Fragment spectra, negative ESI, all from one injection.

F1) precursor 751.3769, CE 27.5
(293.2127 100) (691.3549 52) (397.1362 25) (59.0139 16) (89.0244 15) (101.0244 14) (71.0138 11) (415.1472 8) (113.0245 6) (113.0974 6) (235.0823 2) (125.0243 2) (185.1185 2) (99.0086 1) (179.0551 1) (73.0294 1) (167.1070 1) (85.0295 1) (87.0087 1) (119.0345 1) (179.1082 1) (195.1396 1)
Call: Candidate ion formulas, none certain: C35H59O17-, score 0.67. Assuming C35H59O17-: fragments: 691.3549 C33H55O15-, 415.1472 C15H27O13-, 397.1362 C15H25O12-, 293.2127 C18H29O3-, 113.0974 C7H13O-, 113.0245 C5H5O3-, 101.0244 C4H5O3-, 89.0244 C3H5O3-, 71.0138 C3H3O2-, 59.0139 C2H3O2-.

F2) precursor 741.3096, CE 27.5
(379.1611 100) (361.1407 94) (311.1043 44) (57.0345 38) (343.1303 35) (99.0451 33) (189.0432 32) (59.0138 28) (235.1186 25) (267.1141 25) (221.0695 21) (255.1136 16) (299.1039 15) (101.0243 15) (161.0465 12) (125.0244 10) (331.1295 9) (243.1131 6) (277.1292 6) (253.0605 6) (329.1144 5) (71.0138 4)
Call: Small ions: 125.0244 C6H5O3-, 101.0243 C4H5O3-, 99.0451 C5H7O2-, 59.0138 C2H3O2-, 57.0345 C3H5O-.

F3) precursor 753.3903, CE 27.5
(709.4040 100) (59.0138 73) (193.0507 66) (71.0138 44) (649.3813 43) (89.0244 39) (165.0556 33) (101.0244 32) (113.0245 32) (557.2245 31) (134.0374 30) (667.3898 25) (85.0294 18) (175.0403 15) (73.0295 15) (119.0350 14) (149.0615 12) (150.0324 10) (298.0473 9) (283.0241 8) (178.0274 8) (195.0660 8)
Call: Precursor loses C3H2O3 to 667.3898. Small ions: 119.0350 C4H7O4-, 113.0245 C5H5O3-, 101.0244 C4H5O3-, 89.0244 C3H5O3-, 85.0294 C4H5O2-, 73.0295 C3H5O2-, 71.0138 C3H3O2-, 59.0138 C2H3O2-.

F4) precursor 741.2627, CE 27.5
(89.0244 100)[C3H5O3-] (519.1878 92)[C26H31O11-] (59.0138 91)[C2H3O2-] (501.1773 67)[C26H29O10-] (179.0562 56)[C6H11O6-] (71.0138 51)[C3H3O2-] (101.0244 37)[C4H5O3-] (119.0350 36)[C4H7O4-] (113.0244 27)[C5H5O3-] (203.0715 20)[C12H11O3-] (309.1138 18)[C19H17O4-] (339.1239 16)[C20H19O5-] (489.1769 15)[C25H29O10-] (123.0451 13)[C7H7O2-] (85.0296 8)[C4H5O2-] (294.0904 8) (161.0454 7)[C6H9O5-] (193.0501 6)[C10H9O4-] (143.0350 6)[C6H7O4-] (167.0348 5)[C8H7O4-] (57.0344 4)[C3H5O-] (125.0244 3)
Call: Ion C34H45O18-, likely [M+CH3COO]- of C32H42O16; structure open. Confidence 0.77.

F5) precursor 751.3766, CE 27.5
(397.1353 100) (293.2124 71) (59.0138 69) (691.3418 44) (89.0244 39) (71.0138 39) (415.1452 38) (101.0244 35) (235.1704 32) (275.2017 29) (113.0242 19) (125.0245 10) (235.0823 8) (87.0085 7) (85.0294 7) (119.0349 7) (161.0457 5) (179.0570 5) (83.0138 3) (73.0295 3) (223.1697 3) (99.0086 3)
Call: Candidate ion formulas, none certain: C35H59O17-, score 0.83. Assuming C35H59O17-: assigned ions: 415.1452 C15H27O13-, 397.1353 C15H25O12-, 293.2124 C18H29O3-, 275.2017 C18H27O2-, 235.1704 C15H23O2-, 235.0823 C9H15O7-, 179.0570 C6H11O6-, 161.0457 C6H9O5-, 125.0245 C6H5O3-, 119.0349 C4H7O4-, 113.0242 C5H5O3-, 101.0244 C4H5O3-, 89.0244 C3H5O3-, 87.0085 C3H3O3-, 85.0294 C4H5O2-, 71.0138 C3H3O2-, 59.0138 C2H3O2-.

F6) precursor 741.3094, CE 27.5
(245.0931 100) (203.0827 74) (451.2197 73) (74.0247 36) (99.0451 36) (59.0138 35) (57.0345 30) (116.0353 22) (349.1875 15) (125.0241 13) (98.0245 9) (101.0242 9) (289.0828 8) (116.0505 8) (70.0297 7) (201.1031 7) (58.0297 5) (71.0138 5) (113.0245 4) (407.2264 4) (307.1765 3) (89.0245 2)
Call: Small ions: 116.0505 C8H6N-, 116.0353 C4H6NO3-, 101.0242 C4H5O3-, 99.0451 C5H7O2-, 98.0245 C4H4NO2-, 74.0247 C2H4NO2-, 70.0297 C3H4NO-, 59.0138 C2H3O2-, 57.0345 C3H5O-. Candidate ion formulas, none certain: C34H49N2O16-, score 0.12.

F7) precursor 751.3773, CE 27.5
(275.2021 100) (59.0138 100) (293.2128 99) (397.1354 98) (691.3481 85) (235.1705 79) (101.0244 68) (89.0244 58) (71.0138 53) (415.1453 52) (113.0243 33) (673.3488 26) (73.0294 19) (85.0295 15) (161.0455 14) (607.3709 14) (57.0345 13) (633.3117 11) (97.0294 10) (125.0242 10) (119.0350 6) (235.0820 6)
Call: Small ions: 125.0242 C6H5O3-, 113.0243 C5H5O3-, 101.0244 C4H5O3-, 97.0294 C5H5O2-, 89.0244 C3H5O3-, 85.0295 C4H5O2-, 73.0294 C3H5O2-, 71.0138 C3H3O2-, 59.0138 C2H3O2-, 57.0345 C3H5O-. Candidate ion formulas, none certain: C36H55N4O13-, score 0.11.

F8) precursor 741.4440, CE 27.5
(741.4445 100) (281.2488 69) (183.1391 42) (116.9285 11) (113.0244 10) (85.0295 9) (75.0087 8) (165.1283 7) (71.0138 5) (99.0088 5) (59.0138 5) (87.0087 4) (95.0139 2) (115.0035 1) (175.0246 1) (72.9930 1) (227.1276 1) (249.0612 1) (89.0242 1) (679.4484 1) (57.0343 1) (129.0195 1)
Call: Candidate ion formulas, none certain: C39H65O13-, score 0.80; C40H61N4O9-, score 0.18. Assuming C39H65O13-: main product ions: 281.2488 C18H33O2-, 183.1391 C11H19O2-, 165.1283 C11H17O-, 113.0244 C5H5O3-, 99.0088 C4H3O3-, 87.0087 C3H3O3-, 85.0295 C4H5O2-, 75.0087 C2H3O3-, 71.0138 C3H3O2-, 59.0138 C2H3O2-.

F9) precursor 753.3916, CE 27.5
(709.4022 100)[C34H61O15-] (59.0138 62)[C2H3O2-] (101.0244 35)[C4H5O3-] (71.0138 28)[C3H3O2-] (113.0244 26)[C5H5O3-] (565.3580 25) (649.3828 25)[C32H57O13-] (57.0345 20)[C3H5O-] (505.3395 17)[C26H49O9-] (85.0294 16)[C4H5O2-] (667.3900 16)[C32H59O14-] (73.0293 15)[C3H5O2-] (99.0453 14)[C5H7O2-] (99.0086 7)[C4H3O3-] (361.2948 5) (89.0243 5)[C3H5O3-] (83.0138 5)[C4H3O2-] (125.0247 5)[C6H5O3-] (343.2874 5) (87.0089 4) (350.9371 4) (119.0355 4)
Call: Ion C35H61O17-, likely [M-H]- of C35H62O17; structure open. Confidence 0.89.

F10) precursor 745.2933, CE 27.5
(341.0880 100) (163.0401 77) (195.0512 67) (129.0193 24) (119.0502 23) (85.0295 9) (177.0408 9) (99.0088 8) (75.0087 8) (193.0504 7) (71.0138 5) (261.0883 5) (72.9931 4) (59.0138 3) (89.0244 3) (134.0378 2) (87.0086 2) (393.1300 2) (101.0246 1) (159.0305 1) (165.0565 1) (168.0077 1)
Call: Candidate ion formulas, none certain: C34H49O18-, score 0.85. Assuming C34H49O18-: fragment formulas: 341.0880 C15H17O9-, 195.0512 C6H11O7-, 193.0504 C10H9O4-, 177.0408 C6H9O6-, 163.0401 C9H7O3-, 129.0193 C5H5O4-, 119.0502 C8H7O-, 99.0088 C4H3O3-, 85.0295 C4H5O2-, 75.0087 C2H3O3-, 71.0138 C3H3O2-.

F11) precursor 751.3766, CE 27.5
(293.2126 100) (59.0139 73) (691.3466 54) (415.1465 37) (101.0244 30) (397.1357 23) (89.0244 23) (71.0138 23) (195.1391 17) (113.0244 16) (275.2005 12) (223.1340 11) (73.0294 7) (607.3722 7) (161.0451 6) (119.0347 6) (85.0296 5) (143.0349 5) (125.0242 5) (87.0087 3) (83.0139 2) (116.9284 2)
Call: Small ions: 113.0244 C5H5O3-, 101.0244 C4H5O3-, 89.0244 C3H5O3-, 73.0294 C3H5O2-, 71.0138 C3H3O2-, 59.0139 C2H3O2-. Candidate ion formulas, none certain: C36H55N4O13-, score 0.18; C48H51N2O6-, score 0.08.

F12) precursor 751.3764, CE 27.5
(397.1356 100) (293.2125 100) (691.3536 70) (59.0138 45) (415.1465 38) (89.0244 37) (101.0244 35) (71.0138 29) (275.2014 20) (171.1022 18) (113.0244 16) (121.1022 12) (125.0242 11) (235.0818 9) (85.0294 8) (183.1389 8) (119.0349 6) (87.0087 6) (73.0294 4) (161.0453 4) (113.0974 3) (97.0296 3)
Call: Candidate ion formulas, none certain: C35H59O17-, score 0.89; C48H51N2O6-, score 0.08. Assuming C35H59O17-: fragments: 691.3536 C33H55O15-, 415.1465 C15H27O13-, 397.1356 C15H25O12-, 293.2125 C18H29O3-, 275.2014 C18H27O2-, 235.0818 C9H15O7-, 183.1389 C11H19O2-, 171.1022 C9H15O3-, 161.0453 C6H9O5-, 125.0242 C6H5O3-, 121.1022 C9H13-, 119.0349 C4H7O4-, 113.0244 C5H5O3-, 101.0244 C4H5O3-, 89.0244 C3H5O3-, 87.0087 C3H3O3-, 85.0294 C4H5O2-, 73.0294 C3H5O2-, 71.0138 C3H3O2-, 59.0138 C2H3O2-.

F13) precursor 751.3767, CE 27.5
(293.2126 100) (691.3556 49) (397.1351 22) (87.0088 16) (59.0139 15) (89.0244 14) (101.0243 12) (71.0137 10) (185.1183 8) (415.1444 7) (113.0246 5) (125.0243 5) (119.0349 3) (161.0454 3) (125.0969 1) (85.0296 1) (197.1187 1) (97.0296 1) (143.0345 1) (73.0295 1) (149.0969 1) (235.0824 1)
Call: Precursor loses C2H4O2 to 691.3556. Candidate ion formulas, none certain: C35H59O17-, score 0.85; C36H55N4O13-, score 0.10. Assuming C35H59O17-: main product ions: 691.3556 C33H55O15-, 397.1351 C15H25O12-, 293.2126 C18H29O3-, 185.1183 C10H17O3-, 125.0243 C6H5O3-, 113.0246 C5H5O3-, 101.0243 C4H5O3-, 89.0244 C3H5O3-, 87.0088 C3H3O3-, 71.0137 C3H3O2-, 59.0139 C2H3O2-.

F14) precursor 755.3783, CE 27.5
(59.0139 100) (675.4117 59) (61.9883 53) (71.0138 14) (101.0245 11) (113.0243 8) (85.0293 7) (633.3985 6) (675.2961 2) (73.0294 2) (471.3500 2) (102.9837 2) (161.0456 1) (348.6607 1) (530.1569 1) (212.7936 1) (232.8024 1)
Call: Precursor loses HPO3 to 675.4117. Small ions: 113.0243 C5H5O3-, 101.0245 C4H5O3-, 85.0293 C4H5O2-, 71.0138 C3H3O2-, 59.0139 C2H3O2-.

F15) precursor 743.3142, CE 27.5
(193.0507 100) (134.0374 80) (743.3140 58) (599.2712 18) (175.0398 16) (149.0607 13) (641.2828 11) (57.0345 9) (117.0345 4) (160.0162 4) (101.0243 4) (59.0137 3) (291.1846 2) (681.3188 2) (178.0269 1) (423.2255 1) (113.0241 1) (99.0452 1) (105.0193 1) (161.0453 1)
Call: Candidate ion formulas, none certain: C35H51O17-, score 0.77; C36H47N4O13-, score 0.10. The first would be C35H52O17 as [M-H]-. Assuming C35H51O17-: main product ions: 641.2828 C31H45O14-, 599.2712 C29H43O13-, 193.0507 C10H9O4-, 175.0398 C10H7O3-, 149.0607 C9H9O2-, 117.0345 C8H5O-, 101.0243 C4H5O3-, 57.0345 C3H5O-.

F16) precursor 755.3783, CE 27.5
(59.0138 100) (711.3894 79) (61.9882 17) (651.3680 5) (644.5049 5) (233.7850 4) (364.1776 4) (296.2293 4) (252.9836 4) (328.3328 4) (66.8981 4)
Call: Precursor loses CO2 to 711.3894. Small ions: 59.0138 C2H3O2-.

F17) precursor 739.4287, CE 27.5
(59.0138 100)[C2H3O2-] (679.4081 20)[C37H59O11-] (739.4304 7)[precursor] (619.3849 4) (87.0452 1)
Call: Ion formula probably C39H63O13-. Confidence 0.51.

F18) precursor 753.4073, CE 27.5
(753.4079 100)[precursor] (183.1391 58)[C11H19O2-] (59.0138 12)[C2H3O2-] (293.2137 11)[C18H29O3-] (113.0242 10)[C5H5O3-] (85.0294 9)[C4H5O2-] (75.0086 6)[C2H3O3-] (71.0138 6)[C3H3O2-] (99.0088 6)[C4H3O3-] (165.1281 6)[C11H17O-] (309.2085 5)[C18H29O4-] (195.1387 3)[C12H19O2-] (223.1346 2)[C13H19O3-] (87.0083 2) (116.9282 2) (275.2021 2) (117.0185 2) (300.8700 2) (72.9931 1) (171.1035 1) (350.7920 1) (57.0343 1)
Call: Ion formula probably C39H61O14-. Confidence 0.65.

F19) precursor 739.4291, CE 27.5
(693.4232 100)[C38H61O11-] (59.0138 28)[C2H3O2-] (89.0244 24)[C3H5O3-] (71.0137 14)[C3H3O2-] (101.0244 12)[C4H5O3-] (739.4300 9)[precursor] (119.0349 9)[C4H7O4-] (113.0243 9)[C5H5O3-] (179.0554 5) (85.0295 1)
Call: Ion formula probably C39H63O13-. Confidence 0.70.

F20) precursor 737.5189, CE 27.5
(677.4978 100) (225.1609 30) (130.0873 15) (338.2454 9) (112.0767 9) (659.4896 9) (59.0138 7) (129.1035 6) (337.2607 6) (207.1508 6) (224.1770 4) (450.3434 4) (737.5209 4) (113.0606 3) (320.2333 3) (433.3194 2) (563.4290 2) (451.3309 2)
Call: Precursor loses C2H4O2 to 677.4978. Small ions: 130.0873 C6H12NO2-, 129.1035 C6H13N2O-, 112.0767 C6H10NO-, 59.0138 C2H3O2-.

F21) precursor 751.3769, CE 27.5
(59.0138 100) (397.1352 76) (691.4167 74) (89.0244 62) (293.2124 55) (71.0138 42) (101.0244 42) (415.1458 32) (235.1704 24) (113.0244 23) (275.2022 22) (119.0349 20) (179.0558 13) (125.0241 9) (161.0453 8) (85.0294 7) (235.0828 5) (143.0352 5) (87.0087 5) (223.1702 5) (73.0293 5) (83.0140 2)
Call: Small ions: 143.0352 C6H7O4-, 113.0244 C5H5O3-, 101.0244 C4H5O3-, 89.0244 C3H5O3-, 85.0294 C4H5O2-, 71.0138 C3H3O2-, 59.0138 C2H3O2-.

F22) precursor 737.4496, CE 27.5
(59.0138 100)[C2H3O2-] (677.4275 95)[C38H61O10-] (89.0244 12)[C3H5O3-] (71.0138 12)[C3H3O2-] (617.4037 11) (101.0243 11)[C4H5O3-] (85.0296 8)[C4H5O2-] (73.0295 8)[C3H5O2-] (103.0401 4) (113.0246 3) (737.4405 3) (455.3566 3) (163.0614 3) (283.0241 2) (616.0871 2) (119.0350 2) (103.9036 2) (54.9424 2)
Call: Ion formula probably C40H65O12-. Confidence 0.79.

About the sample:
Species named by the depositors: Astragalus membranaceus
Instrument: Q Exactive
Data set: Reference metabolome of Astragalus membranaceus, several tissues, redundant spectra removed
